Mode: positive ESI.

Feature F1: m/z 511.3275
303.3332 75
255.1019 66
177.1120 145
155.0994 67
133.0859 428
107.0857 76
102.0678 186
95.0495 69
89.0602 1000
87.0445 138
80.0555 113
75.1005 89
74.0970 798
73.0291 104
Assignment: Low-mass fragments fit 133.0859 C6H13O3+, 89.0602 C4H9O2+, 74.0970 C4H12N+. No confident formula. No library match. RT 296 s.

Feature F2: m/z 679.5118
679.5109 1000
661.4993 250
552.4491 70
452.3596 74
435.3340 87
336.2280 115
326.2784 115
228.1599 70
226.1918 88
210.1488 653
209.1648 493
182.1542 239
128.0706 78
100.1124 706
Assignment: [M+H]+ of C36H66N6O6; a weak lead is O=C1CCCCC(=O)NCCCCCCNC(=O)CCCCC(=O)NCCCCCCNC(=O)CCCCC(=O)NCCCCCCN1 or something close to it. Class: Lactams. RT 297 s.
Candidates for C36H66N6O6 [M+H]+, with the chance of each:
- 0.35 O=C1CCCCC(=O)NCCCCCCNC(=O)CCCCC(=O)NCCCCCCNC(=O)CCCCC(=O)NCCCCCCN1
- 0.65 something else

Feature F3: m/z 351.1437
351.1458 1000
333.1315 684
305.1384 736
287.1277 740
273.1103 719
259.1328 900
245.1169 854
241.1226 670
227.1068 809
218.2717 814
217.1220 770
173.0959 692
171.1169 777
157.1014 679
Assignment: Precursor loses CH2O2 to 305.1384, CH2O2 + H2O to 287.1277. C18H23O7+; most likely C18H22O7 as [M+H]+. No structure assigned. RT 298 s.

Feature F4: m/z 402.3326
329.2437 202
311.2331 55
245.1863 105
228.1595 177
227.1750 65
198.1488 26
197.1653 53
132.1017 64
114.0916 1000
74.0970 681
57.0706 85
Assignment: Tentative composition C21H44N3O4+. RT 298 s.

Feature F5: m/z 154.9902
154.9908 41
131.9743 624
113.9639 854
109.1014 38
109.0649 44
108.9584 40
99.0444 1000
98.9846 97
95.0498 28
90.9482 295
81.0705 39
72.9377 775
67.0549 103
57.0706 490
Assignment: Reads as inorganic or metal-containing ion. RT 299 s.

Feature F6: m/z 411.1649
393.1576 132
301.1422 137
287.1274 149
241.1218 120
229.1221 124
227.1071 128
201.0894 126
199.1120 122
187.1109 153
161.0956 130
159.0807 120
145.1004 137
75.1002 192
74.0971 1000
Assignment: Composition C20H27O9+; not identified further. A better scan would help confirm this. RT 299 s.

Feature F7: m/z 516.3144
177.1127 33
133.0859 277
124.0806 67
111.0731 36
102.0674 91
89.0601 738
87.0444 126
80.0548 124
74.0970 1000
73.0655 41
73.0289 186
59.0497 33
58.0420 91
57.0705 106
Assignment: Low-mass fragments fit 133.0859 C6H13O3+, 89.0601 C4H9O2+, 74.0970 C4H12N+. No confident formula. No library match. RT 300 s.

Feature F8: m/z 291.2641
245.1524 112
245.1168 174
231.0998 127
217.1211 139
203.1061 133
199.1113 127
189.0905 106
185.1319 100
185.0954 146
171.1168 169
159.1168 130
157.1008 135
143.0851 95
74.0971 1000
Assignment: Low-mass fragments fit 74.0971 C4H12N+. No confident formula. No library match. RT 302 s.

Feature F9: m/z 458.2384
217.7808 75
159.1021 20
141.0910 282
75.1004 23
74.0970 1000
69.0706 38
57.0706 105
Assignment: Low-mass fragments fit 141.0910 C8H13O2+, 74.0970 C4H12N+. No confident formula. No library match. RT 303 s.

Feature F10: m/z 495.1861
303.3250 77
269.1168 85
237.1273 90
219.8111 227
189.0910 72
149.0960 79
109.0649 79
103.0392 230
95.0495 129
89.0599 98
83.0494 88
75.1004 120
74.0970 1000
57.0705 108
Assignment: Low-mass fragments fit 103.0392 C4H7O3+, 95.0495 C6H7O+, 74.0970 C4H12N+. No confident formula. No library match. RT 304 s.

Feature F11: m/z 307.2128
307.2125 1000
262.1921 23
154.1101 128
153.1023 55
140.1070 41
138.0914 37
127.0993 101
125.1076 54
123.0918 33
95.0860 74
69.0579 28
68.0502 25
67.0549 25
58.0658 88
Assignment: Possibly a dimer of the ion at 154.1101. Precursor loses CH3NO to 262.1921. Low-mass fragments fit 153.1023 C8H13N2O+, 125.1076 C7H13N2+, 95.0860 C7H11+. No confident formula. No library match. RT 304 s.

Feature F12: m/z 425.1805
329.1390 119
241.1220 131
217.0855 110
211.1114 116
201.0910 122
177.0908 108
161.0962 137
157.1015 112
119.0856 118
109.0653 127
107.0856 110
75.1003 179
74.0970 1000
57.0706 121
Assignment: Tentative composition C21H29O9+. A better scan would help confirm this. RT 305 s.

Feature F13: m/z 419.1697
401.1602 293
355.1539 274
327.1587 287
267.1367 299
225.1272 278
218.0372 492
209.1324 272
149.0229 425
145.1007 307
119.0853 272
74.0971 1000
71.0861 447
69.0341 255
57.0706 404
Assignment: Precursor loses H2O to 401.1602, CH2O2 + H2O to 355.1539. Tentative composition C22H27O8+. RT 305 s.

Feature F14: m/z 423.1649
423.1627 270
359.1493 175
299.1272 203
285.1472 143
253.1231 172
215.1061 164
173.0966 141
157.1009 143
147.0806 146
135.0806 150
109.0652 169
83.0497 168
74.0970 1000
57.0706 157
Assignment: Precursor loses CH2O2 + H2O to 359.1493. C21H27O9+; most likely C21H26O9 as [M+H]+. No structure assigned. RT 306 s.
Candidates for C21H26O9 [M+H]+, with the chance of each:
- 0.19 COC1C(=O)OC2OC34C(=O)OC5CC(C(C)(C)C)C21C53CC1OC(=O)C(C)C14O
- 0.10 C=C1OC2OC34C(=O)OC5CC(C(C)(C)C)C2(C1O)C53C(O)C1OC(=O)C(C)C14O
- 0.09 CC1C(=O)OC2C(O)C34C5CC(C(C)(C)C)C36C(OC(=O)C6C)OC4(C(=O)O5)C12O
- 0.62 something else

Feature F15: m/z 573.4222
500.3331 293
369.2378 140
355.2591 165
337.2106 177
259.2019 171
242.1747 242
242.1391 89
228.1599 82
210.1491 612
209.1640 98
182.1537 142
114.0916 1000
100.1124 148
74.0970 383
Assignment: C29H57N4O7+; most likely C29H53N3O7 as [M+NH4]+. No structure assigned. RT 309 s.

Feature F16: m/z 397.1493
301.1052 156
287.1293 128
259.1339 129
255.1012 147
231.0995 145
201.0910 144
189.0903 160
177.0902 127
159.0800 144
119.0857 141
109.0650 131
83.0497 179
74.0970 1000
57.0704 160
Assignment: Tentative composition C19H25O9+. RT 311 s.

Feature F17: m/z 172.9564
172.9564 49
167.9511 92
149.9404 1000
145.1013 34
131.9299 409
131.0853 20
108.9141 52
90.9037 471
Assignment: Reads as inorganic or metal-containing ion. RT 312 s.

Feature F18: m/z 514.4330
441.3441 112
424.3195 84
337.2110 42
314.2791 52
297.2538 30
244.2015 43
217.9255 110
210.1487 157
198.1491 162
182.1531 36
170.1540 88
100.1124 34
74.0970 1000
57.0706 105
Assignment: Low-mass fragments fit 170.1540 C10H20NO+, 74.0970 C4H12N+. No confident formula. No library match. RT 314 s.

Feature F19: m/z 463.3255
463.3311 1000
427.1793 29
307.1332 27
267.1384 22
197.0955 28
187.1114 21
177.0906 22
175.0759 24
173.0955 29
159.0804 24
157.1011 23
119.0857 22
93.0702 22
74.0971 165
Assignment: Low-mass fragments fit 119.0857 C9H11+, 93.0702 C7H9+, 74.0971 C4H12N+. No confident formula. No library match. RT 314 s.

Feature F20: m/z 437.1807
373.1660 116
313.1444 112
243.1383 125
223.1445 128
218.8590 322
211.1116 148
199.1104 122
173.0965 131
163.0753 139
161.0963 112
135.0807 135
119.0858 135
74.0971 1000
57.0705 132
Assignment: Precursor loses CH2O2 + H2O to 373.1660. Tentative composition C22H29O9+. A better scan would help confirm this. RT 315 s.
Candidates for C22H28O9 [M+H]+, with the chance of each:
- 0.14 holocanthone, CC(=O)OC1C(=O)OC2CC3C(C)=CC(=O)C(O)C3(C)C3C4(O)OCC23C1C(C)C4O
- 0.86 something else

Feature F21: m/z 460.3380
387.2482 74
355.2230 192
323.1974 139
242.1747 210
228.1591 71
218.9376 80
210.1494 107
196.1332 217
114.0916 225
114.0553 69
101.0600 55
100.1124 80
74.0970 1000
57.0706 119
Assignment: C23H46N3O6+; most likely C23H42N2O6 as [M+NH4]+. No structure assigned. A better scan would help confirm this. RT 319 s.

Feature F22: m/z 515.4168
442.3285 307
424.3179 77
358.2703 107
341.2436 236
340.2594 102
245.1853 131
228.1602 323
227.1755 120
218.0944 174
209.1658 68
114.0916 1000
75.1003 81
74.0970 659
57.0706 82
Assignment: Low-mass fragments fit 114.0916 C6H12NO+, 74.0970 C4H12N+. Formula candidates: C27H55N4O5+ (score 0.39, explains 76%). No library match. RT 320 s.

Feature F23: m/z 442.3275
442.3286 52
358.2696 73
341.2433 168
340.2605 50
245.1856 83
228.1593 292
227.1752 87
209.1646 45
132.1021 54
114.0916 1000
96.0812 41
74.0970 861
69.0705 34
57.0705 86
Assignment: Tentative composition C23H44N3O5+. RT 320 s.

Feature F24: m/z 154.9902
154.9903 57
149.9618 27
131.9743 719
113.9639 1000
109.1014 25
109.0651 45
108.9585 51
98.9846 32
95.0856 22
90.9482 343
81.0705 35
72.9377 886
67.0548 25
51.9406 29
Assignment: Reads as inorganic or metal-containing ion. RT 321 s.

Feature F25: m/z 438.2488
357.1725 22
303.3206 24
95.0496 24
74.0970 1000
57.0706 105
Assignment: Tentative composition C23H36NO7+. RT 322 s.

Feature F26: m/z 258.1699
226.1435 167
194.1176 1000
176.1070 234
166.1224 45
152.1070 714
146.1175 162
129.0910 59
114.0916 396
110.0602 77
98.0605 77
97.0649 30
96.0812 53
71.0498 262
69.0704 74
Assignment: Precursor loses CH4O to 226.1435. C13H24NO4+; most likely C13H23NO4 as [M+H]+. No structure assigned. RT 323 s.

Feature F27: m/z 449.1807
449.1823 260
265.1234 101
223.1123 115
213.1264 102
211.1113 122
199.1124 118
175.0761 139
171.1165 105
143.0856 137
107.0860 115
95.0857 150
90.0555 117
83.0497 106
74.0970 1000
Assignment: Tentative composition C23H29O9+. RT 323 s.

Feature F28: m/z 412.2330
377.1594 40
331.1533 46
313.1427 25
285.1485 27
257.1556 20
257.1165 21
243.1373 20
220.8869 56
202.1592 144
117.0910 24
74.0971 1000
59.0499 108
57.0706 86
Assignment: Tentative composition C21H34NO7+. RT 324 s.

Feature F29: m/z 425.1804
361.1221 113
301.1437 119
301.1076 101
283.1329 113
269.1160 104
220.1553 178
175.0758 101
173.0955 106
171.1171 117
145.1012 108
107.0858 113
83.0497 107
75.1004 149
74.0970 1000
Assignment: Tentative composition C21H29O9+. A better scan would help confirm this. Some main peaks are unassigned, so the spectrum may be mixed. RT 326 s.

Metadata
Source given for the study: environmental samples
Mass spectrometer: Q Exactive
Sample: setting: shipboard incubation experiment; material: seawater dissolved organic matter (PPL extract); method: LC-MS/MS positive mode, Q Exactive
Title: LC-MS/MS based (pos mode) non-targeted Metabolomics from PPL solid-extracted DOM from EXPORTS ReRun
Keywords: dom, EXPORTS, Marine Metabolomics
MassIVE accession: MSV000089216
